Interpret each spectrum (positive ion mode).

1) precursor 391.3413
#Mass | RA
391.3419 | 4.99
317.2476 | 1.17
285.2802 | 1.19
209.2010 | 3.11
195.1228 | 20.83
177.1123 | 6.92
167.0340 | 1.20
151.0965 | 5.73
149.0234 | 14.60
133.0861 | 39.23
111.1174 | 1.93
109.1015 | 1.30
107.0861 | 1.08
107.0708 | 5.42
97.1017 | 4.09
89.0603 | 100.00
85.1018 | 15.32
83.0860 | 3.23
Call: Tentatively 2-[2-[2-(2-tetradecoxyethoxy)ethoxy]ethoxy]ethanol, CCCCCCCCCCCCCCOCCOCCOCCOCCO or a related isomer (C22H46O5, [M+H]+). Class: Organooxygen compounds. Estimated probability 0.70. RT = 11.3 min.
Candidates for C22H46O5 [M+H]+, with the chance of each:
2-[2-[2-(2-tetradecoxyethoxy)ethoxy]ethoxy]ethanol, CCCCCCCCCCCCCCOCCOCCOCCOCCO 0.70
something else 0.30
Peak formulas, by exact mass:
m/z 85.1018 C6H13+
m/z 97.1017 C7H13+
m/z 107.0708 C4H11O3+
m/z 151.0965 C6H15O4+
m/z 195.1228 C8H19O5+ (loss of C14H28)
m/z 391.3419 precursor

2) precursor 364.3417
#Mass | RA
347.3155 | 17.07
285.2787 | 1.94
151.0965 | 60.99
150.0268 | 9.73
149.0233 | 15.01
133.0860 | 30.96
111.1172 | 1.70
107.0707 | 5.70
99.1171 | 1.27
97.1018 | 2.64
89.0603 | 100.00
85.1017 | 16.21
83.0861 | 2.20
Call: Tentatively 2-[2-(2-tetradecoxyethoxy)ethoxy]ethanol, CCCCCCCCCCCCCCOCCOCCOCCO or a related isomer (C20H42O4, [M+NH4]+). Class: Organooxygen compounds. Estimated probability 0.61. RT = 11.3 min.
Candidates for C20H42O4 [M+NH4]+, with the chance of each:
2-[2-(2-tetradecoxyethoxy)ethoxy]ethanol, CCCCCCCCCCCCCCOCCOCCOCCO 0.61
something else 0.39
Peak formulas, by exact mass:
m/z 85.1017 C6H13+
m/z 107.0707 C4H11O3+
m/z 151.0965 C6H15O4+
m/z 347.3155 C20H43O4+ (loss of NH3)

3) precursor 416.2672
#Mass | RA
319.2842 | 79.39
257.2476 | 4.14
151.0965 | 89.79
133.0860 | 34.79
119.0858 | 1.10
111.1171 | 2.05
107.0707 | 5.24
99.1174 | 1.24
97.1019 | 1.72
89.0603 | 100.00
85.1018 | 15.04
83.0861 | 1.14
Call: [M+NH4]+ of C18H38O7S; probably 2-[2-(2-dodecoxyethoxy)ethoxy]ethyl hydrogen sulfate, CCCCCCCCCCCCOCCOCCOCCOS(=O)(=O)O or a near isomer. Class: Organic sulfuric acids and derivatives. Estimated probability 0.70. RT = 11.3 min.
Candidates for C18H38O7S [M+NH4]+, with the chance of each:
2-[2-(2-dodecoxyethoxy)ethoxy]ethyl hydrogen sulfate, CCCCCCCCCCCCOCCOCCOCCOS(=O)(=O)O 0.70
something else 0.30
Peak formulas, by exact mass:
m/z 85.1018 C6H13+
m/z 89.0603 C4H9O2+
m/z 107.0707 C4H11O3+
m/z 133.0860 C6H13O3+
m/z 151.0965 C6H15O4+
m/z 257.2476 C16H33O2+ (loss of C2H9NO5S)
m/z 319.2842 C18H39O4+ (loss of H3NO3S)

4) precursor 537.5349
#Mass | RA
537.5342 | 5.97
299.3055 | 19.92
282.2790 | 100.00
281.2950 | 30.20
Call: [M+H]+ of C34H68N2O2; probably N-[2-(hexadecanoylamino)ethyl]hexadecanamide, CCCCCCCCCCCCCCCC(=O)NCCNC(=O)CCCCCCCCCCCCCCC or a near isomer. Class: Fatty Acyls. Estimated probability 0.73. RT = 11.4 min.
Candidates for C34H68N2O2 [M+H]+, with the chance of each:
N-[2-(hexadecanoylamino)ethyl]hexadecanamide, CCCCCCCCCCCCCCCC(=O)NCCNC(=O)CCCCCCCCCCCCCCC 0.73
2-hexyl-N-[2-(2-hexyldecanoylamino)ethyl]decanamide, CCCCCCCCC(CCCCCC)C(=O)NCCNC(=O)C(CCCCCC)CCCCCCCC 0.04
something else 0.23
Peak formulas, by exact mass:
m/z 281.2950 C18H37N2+
m/z 282.2790 C18H36NO+
m/z 299.3055 C18H39N2O+
m/z 537.5342 precursor

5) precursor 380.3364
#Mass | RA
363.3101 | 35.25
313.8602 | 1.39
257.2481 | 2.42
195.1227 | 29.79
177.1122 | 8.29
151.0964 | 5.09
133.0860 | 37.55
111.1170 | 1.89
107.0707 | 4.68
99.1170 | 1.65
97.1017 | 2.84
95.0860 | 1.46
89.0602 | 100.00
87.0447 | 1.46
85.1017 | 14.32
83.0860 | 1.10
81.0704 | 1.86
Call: [M+NH4]+ of C20H42O5; probably 3,6,9,12-Tetraoxatetracosan-1-ol, CCCCCCCCCCCCOCCOCCOCCOCCO or a near isomer. Class: Organooxygen compounds. Estimated probability 0.83. RT = 11.4 min.
Candidates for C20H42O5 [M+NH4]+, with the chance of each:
3,6,9,12-Tetraoxatetracosan-1-ol, CCCCCCCCCCCCOCCOCCOCCOCCO 0.83
2-[2-[2-[2-(3-methylundecoxy)ethoxy]ethoxy]ethoxy]ethanol, CCCCCCCCC(C)CCOCCOCCOCCOCCO 0.06
something else 0.11
Peak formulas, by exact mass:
m/z 85.1017 C6H13+
m/z 107.0707 C4H11O3+
m/z 151.0964 C6H15O4+
m/z 195.1227 C8H19O5+ (loss of C12H27N)

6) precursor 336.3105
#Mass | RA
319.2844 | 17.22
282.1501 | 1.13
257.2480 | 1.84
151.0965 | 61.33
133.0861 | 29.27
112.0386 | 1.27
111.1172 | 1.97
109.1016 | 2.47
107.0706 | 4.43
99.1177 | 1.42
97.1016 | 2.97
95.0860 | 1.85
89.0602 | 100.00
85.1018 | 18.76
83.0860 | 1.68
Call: [M+NH4]+ of C18H38O4; probably Triethylene Glycol Monododecyl Ether, CCCCCCCCCCCCOCCOCCOCCO or a near isomer. Class: Organooxygen compounds. Estimated probability 0.72. RT = 11.2 min.
Candidates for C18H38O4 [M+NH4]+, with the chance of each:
Triethylene Glycol Monododecyl Ether, CCCCCCCCCCCCOCCOCCOCCO 0.72
2-[2-[2-(10-methylundecoxy)ethoxy]ethoxy]ethanol, CC(C)CCCCCCCCCOCCOCCOCCO 0.06
2-[2-[2-(3-methylundecoxy)ethoxy]ethoxy]ethanol, CCCCCCCCC(C)CCOCCOCCOCCO 0.05
2-[2-[2-(9-methylundecoxy)ethoxy]ethoxy]ethanol, CCC(C)CCCCCCCCOCCOCCOCCO 0.04
2-[2-[2-(5-methylundecoxy)ethoxy]ethoxy]ethanol, CCCCCCC(C)CCCCOCCOCCOCCO 0.03
something else 0.10
Peak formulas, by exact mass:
m/z 85.1018 C6H13+
m/z 107.0706 C4H11O3+
m/z 151.0965 C6H15O4+ (loss of C12H27N)
m/z 319.2844 C18H39O4+ (loss of NH3)

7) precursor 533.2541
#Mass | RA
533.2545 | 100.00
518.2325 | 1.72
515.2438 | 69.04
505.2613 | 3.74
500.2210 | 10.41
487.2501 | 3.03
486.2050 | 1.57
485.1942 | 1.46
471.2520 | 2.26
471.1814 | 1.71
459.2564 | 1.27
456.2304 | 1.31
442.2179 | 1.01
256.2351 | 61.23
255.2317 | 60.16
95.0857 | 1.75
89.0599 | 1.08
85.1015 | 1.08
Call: Ion formula probably C33H33N4O3+. This scan alone may not settle the call. RT = 11.4 min

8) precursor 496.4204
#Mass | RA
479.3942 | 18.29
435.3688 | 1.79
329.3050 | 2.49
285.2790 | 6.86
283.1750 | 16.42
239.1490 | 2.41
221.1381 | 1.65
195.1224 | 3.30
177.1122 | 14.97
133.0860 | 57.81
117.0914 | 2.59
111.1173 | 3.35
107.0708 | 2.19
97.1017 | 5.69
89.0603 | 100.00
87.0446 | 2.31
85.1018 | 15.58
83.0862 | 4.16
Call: Tentatively 3,6,9,12,15,18-Hexaoxadotriacontan-1-ol, CCCCCCCCCCCCCCOCCOCCOCCOCCOCCOCCO or a related isomer (C26H54O7, [M+NH4]+). Class: Organooxygen compounds. Estimated probability 0.59. RT = 11.3 min.
Candidates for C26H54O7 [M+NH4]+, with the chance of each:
3,6,9,12,15,18-Hexaoxadotriacontan-1-ol, CCCCCCCCCCCCCCOCCOCCOCCOCCOCCOCCO 0.59
something else 0.41
Peak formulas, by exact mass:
m/z 83.0862 C6H11+
m/z 85.1018 C6H13+
m/z 97.1017 C7H13+
m/z 283.1750 C12H27O7+
m/z 479.3942 C26H55O7+ (loss of NH3)

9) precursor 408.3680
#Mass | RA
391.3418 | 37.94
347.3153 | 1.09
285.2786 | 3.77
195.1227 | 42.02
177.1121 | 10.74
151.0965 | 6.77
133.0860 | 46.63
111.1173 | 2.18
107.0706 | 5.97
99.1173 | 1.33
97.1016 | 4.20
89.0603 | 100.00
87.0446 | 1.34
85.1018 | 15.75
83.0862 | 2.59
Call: Tentatively 2-[2-[2-(2-tetradecoxyethoxy)ethoxy]ethoxy]ethanol, CCCCCCCCCCCCCCOCCOCCOCCOCCO or a related isomer (C22H46O5, [M+NH4]+). Class: Organooxygen compounds. Estimated probability 0.69. RT = 11.3 min.
Candidates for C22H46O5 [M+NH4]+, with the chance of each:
2-[2-[2-(2-tetradecoxyethoxy)ethoxy]ethoxy]ethanol, CCCCCCCCCCCCCCOCCOCCOCCOCCO 0.69
something else 0.31
Peak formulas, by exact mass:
m/z 85.1018 C6H13+
m/z 97.1016 C7H13+
m/z 107.0706 C4H11O3+
m/z 151.0965 C6H15O4+
m/z 195.1227 C8H19O5+
m/z 391.3418 C22H47O5+ (loss of NH3)

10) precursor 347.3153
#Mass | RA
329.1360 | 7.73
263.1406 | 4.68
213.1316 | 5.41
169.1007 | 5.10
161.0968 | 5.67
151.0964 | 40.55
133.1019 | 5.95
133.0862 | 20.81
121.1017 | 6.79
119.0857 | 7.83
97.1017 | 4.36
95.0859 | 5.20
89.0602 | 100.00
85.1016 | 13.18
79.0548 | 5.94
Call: [M+H]+ of C20H42O4; probably 2-[2-(2-tetradecoxyethoxy)ethoxy]ethanol, CCCCCCCCCCCCCCOCCOCCOCCO or a near isomer. Class: Organooxygen compounds. Estimated probability 0.70. RT = 11.4 min.
Candidates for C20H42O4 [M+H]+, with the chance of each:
2-[2-(2-tetradecoxyethoxy)ethoxy]ethanol, CCCCCCCCCCCCCCOCCOCCOCCO 0.70
something else 0.30
Peak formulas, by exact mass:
m/z 79.0548 C6H7+
m/z 85.1016 C6H13+
m/z 95.0859 C7H11+
m/z 97.1017 C7H13+
m/z 119.0857 C9H11+
m/z 121.1017 C9H13+
m/z 133.1019 C10H13+
m/z 151.0964 C6H15O4+ (loss of C14H28)

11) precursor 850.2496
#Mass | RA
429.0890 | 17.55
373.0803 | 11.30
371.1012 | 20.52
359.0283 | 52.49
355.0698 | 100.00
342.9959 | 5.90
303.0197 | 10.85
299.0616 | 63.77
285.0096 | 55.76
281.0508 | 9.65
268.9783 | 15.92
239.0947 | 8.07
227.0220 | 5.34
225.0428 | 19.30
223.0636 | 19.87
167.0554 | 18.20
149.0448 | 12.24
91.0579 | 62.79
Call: Reads as siloxane background ion. Estimated probability 0.95. RT = 11.2 min

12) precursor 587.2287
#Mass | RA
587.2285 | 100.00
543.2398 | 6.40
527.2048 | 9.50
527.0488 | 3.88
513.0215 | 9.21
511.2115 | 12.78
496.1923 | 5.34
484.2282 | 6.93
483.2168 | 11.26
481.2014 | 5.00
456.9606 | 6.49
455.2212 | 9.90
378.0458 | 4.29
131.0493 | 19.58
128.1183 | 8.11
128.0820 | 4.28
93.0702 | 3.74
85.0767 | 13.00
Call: Ion formula probably C35H31N4O5+. This scan alone may not settle the call. Estimated probability 0.73. RT = 11.4 min.
Candidates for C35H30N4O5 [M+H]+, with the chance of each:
C=CC1=C(C)c2cc3[nH]c(c(C=CC(=O)O)c3C)c3c4nc(cc5[nH]c(cc1n2)c(C)c5C=C)C(C)=C4C(=O)C3C(=O)OC 0.27
something else 0.73
Peak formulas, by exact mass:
m/z 85.0767 C4H9N2+
m/z 93.0702 C7H9+
m/z 128.0820 C5H10N3O+
m/z 128.1183 C6H14N3+
m/z 131.0493 C9H7O+
m/z 481.2014 C31H29O5+ (loss of C4H2N4)
m/z 484.2282 C34H30NO2+ (loss of CHN3O3)
m/z 496.1923 C34H26NO3+ (loss of CH5N3O2)
m/z 543.2398 C34H31N4O3+ (loss of CO2)
m/z 587.2285 precursor

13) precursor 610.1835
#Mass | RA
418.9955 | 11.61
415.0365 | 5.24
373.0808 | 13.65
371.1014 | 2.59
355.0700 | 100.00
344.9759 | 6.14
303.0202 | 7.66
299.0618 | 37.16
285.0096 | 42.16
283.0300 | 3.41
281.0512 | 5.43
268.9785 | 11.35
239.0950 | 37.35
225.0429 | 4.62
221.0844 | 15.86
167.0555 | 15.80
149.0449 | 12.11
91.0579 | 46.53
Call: Reads as siloxane background ion. Estimated probability 0.95. RT = 11.2 min

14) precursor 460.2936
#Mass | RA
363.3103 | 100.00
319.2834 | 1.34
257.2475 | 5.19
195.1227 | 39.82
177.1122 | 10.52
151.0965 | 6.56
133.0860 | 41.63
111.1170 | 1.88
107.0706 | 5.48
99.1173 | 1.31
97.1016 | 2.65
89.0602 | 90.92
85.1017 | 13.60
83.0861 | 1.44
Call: [M+NH4]+ of C20H42O8S; probably CCCCCCCCCCCCOCCOCCOCCOCCOS(=O)(=O)O or a near isomer. Class: Organic sulfuric acids and derivatives. Estimated probability 0.75. RT = 11.4 min.
Candidates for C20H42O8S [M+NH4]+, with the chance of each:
CCCCCCCCCCCCOCCOCCOCCOCCOS(=O)(=O)O 0.75
something else 0.25
Peak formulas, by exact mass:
m/z 85.1017 C6H13+
m/z 89.0602 C4H9O2+
m/z 107.0706 C4H11O3+
m/z 133.0860 C6H13O3+
m/z 151.0965 C6H15O4+
m/z 177.1122 C8H17O4+
m/z 195.1227 C8H19O5+
m/z 257.2475 C16H33O2+
m/z 363.3103 C20H43O5+ (loss of H3NO3S)

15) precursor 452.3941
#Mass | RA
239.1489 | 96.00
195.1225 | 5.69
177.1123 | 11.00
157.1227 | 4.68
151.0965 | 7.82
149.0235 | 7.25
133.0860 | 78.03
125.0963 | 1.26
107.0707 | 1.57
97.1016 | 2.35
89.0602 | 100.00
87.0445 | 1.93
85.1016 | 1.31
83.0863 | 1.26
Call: [M+NH4]+ of C24H50O6; probably CCCCCCCCCCCCCCOCCOCCOCCOCCOCCO or a near isomer. Class: Organooxygen compounds. Estimated probability 0.75. RT = 11.2 min.
Candidates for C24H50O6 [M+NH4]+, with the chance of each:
CCCCCCCCCCCCCCOCCOCCOCCOCCOCCO 0.75
something else 0.25
Peak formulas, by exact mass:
m/z 151.0965 C6H15O4+
m/z 157.1227 C9H17O2+
m/z 195.1225 C8H19O5+
m/z 239.1489 C10H23O6+

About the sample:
Source given for the study: environmental samples
MS platform: Q Exactive
Preparation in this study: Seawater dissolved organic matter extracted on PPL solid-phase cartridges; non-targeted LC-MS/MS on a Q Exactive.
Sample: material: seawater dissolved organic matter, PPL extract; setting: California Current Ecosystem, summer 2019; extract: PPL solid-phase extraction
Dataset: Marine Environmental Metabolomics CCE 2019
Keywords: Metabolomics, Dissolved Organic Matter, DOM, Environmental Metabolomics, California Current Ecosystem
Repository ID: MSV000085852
